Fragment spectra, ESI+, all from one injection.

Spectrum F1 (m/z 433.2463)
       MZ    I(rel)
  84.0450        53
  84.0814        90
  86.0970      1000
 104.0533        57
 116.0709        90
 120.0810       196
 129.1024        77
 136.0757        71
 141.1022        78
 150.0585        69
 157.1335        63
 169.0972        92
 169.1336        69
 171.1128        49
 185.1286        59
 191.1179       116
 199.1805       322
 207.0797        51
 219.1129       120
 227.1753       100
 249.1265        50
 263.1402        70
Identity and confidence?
Best ion formula, uncertain: C19H37N4O5S+. Eluted at 4.2 min.
Fragment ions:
84.0450 C4H6NO+
84.0814 C5H10N+
86.0970 C5H12N+
104.0533 C4H10NS+
116.0709 C5H10NO2+
120.0810 C8H10N+
129.1024 C6H13N2O+
136.0757 C8H10NO+
141.1022 C7H13N2O+
150.0585 C5H12NO2S+
157.1335 C8H17N2O+
169.0972 C8H13N2O2+
169.1336 C9H17N2O+
171.1128 C8H15N2O2+
185.1286 C9H17N2O2+
191.1179 C11H15N2O+
199.1805 C11H23N2O+
207.0797 C7H15N2O3S+
219.1129 C12H15N2O2+
227.1753 C12H23N2O2+
249.1265 C10H21N2O3S+ (loss of C9H16N2O2)

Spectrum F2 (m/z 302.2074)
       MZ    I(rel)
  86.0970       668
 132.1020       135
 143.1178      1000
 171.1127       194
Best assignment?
[M+H]+ of C14H27N3O4; a weak lead is Gly-Leu-Ile, CCC(C)C(NC(=O)C(CC(C)C)NC(=O)CN)C(=O)O or something close to it. Eluted at 4.2 min.
Possible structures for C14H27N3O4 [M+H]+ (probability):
Gly-Ile-Ile, CCC(C)C(NC(=O)C(NC(=O)CN)C(C)CC)C(=O)O (0.17)
Gly-Leu-Ile, CCC(C)C(NC(=O)C(CC(C)C)NC(=O)CN)C(=O)O (0.05)
Gly-Ile-Leu, CCC(C)C(NC(=O)CN)C(=O)NC(CC(C)C)C(=O)O (0.04)
something else (0.74)
Fragment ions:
86.0970 C5H12N+
132.1020 C6H14NO2+ (loss of C8H14N2O2)
143.1178 C7H15N2O+ (loss of C7H13NO3)
171.1127 C8H15N2O2+ (loss of C6H13NO2)

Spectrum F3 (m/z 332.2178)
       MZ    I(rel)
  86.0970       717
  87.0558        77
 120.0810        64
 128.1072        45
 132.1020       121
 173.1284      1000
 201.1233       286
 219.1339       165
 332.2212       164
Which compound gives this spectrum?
[M+H]+ of C15H29N3O5; a weak lead is Leu-Ser-Ile, CCC(C)C(NC(=O)C(CO)NC(=O)C(N)CC(C)C)C(=O)O or something close to it. Eluted at 4.2 min.
Possible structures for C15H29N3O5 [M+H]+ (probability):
Ile-Ser-Ile, CCC(C)C(N)C(=O)NC(CO)C(=O)NC(C(=O)O)C(C)CC (0.11)
Leu-Ser-Leu, CC(C)CC(N)C(=O)NC(CO)C(=O)NC(CC(C)C)C(=O)O (0.06)
Ile-Ser-Leu, CCC(C)C(N)C(=O)NC(CO)C(=O)NC(CC(C)C)C(=O)O (0.04)
Leu-Ser-Ile, CCC(C)C(NC(=O)C(CO)NC(=O)C(N)CC(C)C)C(=O)O (0.04)
something else (0.75)
Fragment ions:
86.0970 C5H12N+
87.0558 C3H7N2O+
120.0810 C8H10N+
128.1072 C7H14NO+
132.1020 C6H14NO2+
173.1284 C8H17N2O2+ (loss of C7H13NO3)
201.1233 C9H17N2O3+ (loss of C6H13NO2)
219.1339 C9H19N2O4+ (loss of C6H11NO)
332.2212 C15H30N3O5+ precursor

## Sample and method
Source given for the study: environmental samples
Acquired on: Q Exactive
Study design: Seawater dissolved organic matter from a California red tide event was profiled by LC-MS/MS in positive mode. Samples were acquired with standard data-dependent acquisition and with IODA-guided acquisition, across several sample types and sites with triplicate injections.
Method: IODA acquisition, positive mode
Material: seawater dissolved organic matter
Study: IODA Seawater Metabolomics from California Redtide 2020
